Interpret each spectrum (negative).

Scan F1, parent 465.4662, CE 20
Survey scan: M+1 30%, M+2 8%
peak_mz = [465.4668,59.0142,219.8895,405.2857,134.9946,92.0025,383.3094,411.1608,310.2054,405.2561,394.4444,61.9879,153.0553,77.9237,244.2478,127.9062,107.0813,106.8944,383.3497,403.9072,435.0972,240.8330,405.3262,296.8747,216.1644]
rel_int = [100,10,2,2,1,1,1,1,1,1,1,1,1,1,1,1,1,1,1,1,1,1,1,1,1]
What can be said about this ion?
Low-mass fragments fit 153.0553 C8H9O3-, 59.0142 C2H3O2-. Candidate ion formulas, none certain: C31H61O2-, score 0.13. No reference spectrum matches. RT = 739 s

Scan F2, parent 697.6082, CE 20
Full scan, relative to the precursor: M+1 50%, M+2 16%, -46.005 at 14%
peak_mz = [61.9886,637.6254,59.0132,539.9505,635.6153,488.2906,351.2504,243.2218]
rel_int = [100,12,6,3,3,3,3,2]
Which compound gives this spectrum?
Low-mass fragments fit 59.0132 C2H3O2-. Candidate ion formulas, none certain: C41H81N2O6-, score 0.43. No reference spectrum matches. RT = 741 s

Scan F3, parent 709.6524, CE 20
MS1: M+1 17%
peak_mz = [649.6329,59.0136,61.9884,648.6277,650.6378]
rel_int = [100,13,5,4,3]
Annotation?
The ion is C44H86NO5-. What was isolated is the M+1 isotope of that ion. RT = 738 s

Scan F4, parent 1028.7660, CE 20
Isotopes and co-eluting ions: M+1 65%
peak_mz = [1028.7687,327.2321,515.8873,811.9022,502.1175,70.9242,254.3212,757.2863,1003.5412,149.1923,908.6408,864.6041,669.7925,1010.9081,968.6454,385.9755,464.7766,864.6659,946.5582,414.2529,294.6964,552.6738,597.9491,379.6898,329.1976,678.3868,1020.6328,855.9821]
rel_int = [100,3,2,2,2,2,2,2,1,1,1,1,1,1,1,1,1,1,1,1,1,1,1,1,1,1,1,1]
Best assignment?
Best ion formula, uncertain: C61H107NO9P-. RT = 735 s

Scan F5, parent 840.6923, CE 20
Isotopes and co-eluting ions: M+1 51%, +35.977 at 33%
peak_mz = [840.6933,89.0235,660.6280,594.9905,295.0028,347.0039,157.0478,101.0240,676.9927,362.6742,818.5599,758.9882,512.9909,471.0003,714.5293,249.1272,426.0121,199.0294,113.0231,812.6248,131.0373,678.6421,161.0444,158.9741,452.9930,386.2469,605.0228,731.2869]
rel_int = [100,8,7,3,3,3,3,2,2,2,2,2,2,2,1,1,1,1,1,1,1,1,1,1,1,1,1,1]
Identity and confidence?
Best ion formula, uncertain: C49H94NO9-. RT = 735 s

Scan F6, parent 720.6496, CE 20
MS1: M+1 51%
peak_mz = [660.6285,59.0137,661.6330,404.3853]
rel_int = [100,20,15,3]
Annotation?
A weak lead: Cer 43:2;O2, C43H83NO3, [M+CH3COO]-. Estimated probability 0.65. RT = 740 s.
Assigned peaks: m/z 660.6285 C43H82NO3-; m/z 59.0137 C2H3O2-

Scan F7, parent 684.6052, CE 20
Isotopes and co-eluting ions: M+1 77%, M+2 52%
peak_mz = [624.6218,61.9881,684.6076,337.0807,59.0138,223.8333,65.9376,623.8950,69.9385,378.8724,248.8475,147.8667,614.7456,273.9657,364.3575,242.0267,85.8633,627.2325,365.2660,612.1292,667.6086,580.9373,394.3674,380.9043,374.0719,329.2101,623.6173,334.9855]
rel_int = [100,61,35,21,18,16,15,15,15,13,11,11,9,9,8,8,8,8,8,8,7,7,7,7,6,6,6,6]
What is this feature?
Low-mass fragments fit 59.0138 C2H3O2-. Candidate ion formulas, none certain: C42H83ClNO3-, score 0.16. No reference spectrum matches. RT = 740 s

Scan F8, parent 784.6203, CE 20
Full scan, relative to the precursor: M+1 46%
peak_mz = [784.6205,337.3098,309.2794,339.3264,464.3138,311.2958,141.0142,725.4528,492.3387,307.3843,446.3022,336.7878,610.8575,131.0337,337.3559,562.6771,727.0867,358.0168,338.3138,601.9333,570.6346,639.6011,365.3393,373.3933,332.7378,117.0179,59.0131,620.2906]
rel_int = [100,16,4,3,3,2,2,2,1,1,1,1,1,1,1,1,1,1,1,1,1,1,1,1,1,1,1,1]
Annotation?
Likely formula C45H88NO7P ([M-H]-, ion C45H87NO7P-). Estimated probability 0.90. RT = 742 s.
Assigned peaks: m/z 784.6205 precursor; m/z 464.3138 C23H47NO6P-; m/z 446.3022 C23H45NO5P-; m/z 339.3264 C22H43O2-; m/z 337.3098 C22H41O2-; m/z 311.2958 C20H39O2-; m/z 309.2794 C20H37O2-

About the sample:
Source given for the study: Mesocricetus auratus
Mass spectrometer: Agilent 6545 QTOF
Sample: chromatography: Reversed phase; Agilent InfinityLab Poroshell 120 EC-C18 (100 x 3mm,2.7um); material: Brain
Data set: Advanced Lipidomics Using UHPLC-ESI-QTOF-MS/MS Reveals Novel Lipids in Hibernating Syrian Hamsters
Repository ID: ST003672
